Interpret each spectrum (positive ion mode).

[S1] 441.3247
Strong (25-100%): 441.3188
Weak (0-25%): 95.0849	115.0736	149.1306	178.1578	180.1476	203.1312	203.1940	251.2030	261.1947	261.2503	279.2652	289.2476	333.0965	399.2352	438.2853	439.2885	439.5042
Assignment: By mass alone: 95.0849 C7H11+. RT 437 s.

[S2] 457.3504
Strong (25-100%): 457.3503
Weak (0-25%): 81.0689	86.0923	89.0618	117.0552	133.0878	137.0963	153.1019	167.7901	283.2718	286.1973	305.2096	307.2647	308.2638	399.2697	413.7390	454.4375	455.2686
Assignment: Ion formula probably C26H49O6+. A better scan would help confirm this. RT 438 s.

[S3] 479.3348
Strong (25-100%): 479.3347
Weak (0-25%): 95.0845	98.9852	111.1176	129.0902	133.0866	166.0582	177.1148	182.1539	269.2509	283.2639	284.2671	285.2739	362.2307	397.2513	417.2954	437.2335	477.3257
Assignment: Ion formula probably C28H47O6+. A better scan would help confirm this. Estimated probability 0.69. RT 438 s.

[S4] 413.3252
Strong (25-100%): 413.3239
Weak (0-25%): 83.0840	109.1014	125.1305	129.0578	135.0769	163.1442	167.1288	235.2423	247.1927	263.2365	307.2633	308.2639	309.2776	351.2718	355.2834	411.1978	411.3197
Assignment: Ion formula probably C24H45O5+. Estimated probability 0.63. RT 439 s.
Chance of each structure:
CCCCCC=CCC=CCCCCCCCC(=O)OCCOCCOCCO as [M+H]+ 0.20
CCCCCCCCCCCCCCCCC1(OC)C=CC(CC(=O)OC)OO1 as [M+H]+ 0.05
Sorbitan stearate, CCCCCCCCCCCCCCCCCC(=O)OCC(O)C1OCC(O)C1O as [M+H-H2O]+ 0.04
2-(2-acetyloxyethoxy)ethyl (Z)-octadec-9-enoate, CCCCCCCCC=CCCCCCCCC(=O)OCCOCCOC(C)=O as [M+H]+ 0.03
none of these 0.68

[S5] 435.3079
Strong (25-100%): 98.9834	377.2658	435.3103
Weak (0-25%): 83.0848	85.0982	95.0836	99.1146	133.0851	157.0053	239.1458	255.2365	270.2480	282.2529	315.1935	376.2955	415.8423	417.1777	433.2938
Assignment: Tentatively CCCCCC=CCC=CCCCCCCCC(=O)OCCOCCOCCO or a related isomer (C24H44O5, [M+Na]+). Another ion of the same compound would help confirm this. Estimated probability 0.64. RT 439 s.

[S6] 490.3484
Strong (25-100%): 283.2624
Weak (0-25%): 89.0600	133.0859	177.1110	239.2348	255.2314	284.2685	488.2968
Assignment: By mass alone: 89.0600 C4H9O2+. Often a marker: 89.0600 (polyethylene glycol unit); isomers are possible. RT 440 s.

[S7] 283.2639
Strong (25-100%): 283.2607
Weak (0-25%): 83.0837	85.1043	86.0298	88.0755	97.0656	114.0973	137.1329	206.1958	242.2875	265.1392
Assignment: Ion formula probably C18H35O2+. A better scan would help confirm this. RT 441 s.

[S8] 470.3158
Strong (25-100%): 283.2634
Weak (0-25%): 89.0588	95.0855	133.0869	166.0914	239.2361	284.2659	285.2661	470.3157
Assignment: By mass alone: 95.0855 C7H11+, 89.0588 C4H9O2+. Often a marker: 89.0588 (polyethylene glycol unit); isomers are possible. RT 441 s.

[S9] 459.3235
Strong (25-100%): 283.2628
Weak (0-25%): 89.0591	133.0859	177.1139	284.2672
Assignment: By mass alone: 89.0591 C4H9O2+. Often a marker: 89.0591 (polyethylene glycol unit); isomers are possible. RT 441 s.

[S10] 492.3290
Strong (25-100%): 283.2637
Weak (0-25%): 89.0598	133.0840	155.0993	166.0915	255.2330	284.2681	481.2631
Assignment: Ion formula probably C28H46NO6+. A better scan would help confirm this. Estimated probability 0.79. RT 442 s.

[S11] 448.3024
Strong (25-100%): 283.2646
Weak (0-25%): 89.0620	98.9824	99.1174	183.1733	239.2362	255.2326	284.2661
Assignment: Ion formula probably C26H42NO5+. A better scan would help confirm this. RT 443 s.

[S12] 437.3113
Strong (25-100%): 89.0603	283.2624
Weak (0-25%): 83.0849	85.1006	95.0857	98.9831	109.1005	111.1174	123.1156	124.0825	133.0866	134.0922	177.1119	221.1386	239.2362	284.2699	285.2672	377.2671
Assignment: Ion formula probably C22H45O8+. A better scan would help confirm this. Estimated probability 0.77. RT 443 s.

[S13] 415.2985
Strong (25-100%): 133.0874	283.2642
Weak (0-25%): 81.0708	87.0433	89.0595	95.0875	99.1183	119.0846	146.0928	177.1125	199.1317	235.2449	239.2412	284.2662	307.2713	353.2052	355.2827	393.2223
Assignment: By mass alone: 119.0846 C9H11+, 89.0595 C4H9O2+, 87.0433 C4H7O2+. Often a marker: 89.0595 (polyethylene glycol unit); isomers are possible. RT 444 s.

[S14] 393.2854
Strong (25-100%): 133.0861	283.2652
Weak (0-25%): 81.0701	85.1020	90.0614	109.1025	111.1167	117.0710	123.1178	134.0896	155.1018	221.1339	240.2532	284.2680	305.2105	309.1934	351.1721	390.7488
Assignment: By mass alone: 111.1167 C8H15+, 85.1020 C6H13+, 81.0701 C6H9+. RT 445 s.

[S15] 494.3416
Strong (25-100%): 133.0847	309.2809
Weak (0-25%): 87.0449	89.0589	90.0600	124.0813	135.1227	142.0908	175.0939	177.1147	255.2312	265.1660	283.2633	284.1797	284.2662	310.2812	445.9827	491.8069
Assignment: Ion formula probably C26H49NNaO6+. A better scan would help confirm this. RT 447 s.

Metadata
Organism or sample type: Homo sapiens
Instrument: maXis impact HD
Extract: 90% ethanol-water
Material: stool (fecal swab)
Method: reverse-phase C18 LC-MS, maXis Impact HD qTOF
Project: American Gut Phase 1 - Metabolomics
MassIVE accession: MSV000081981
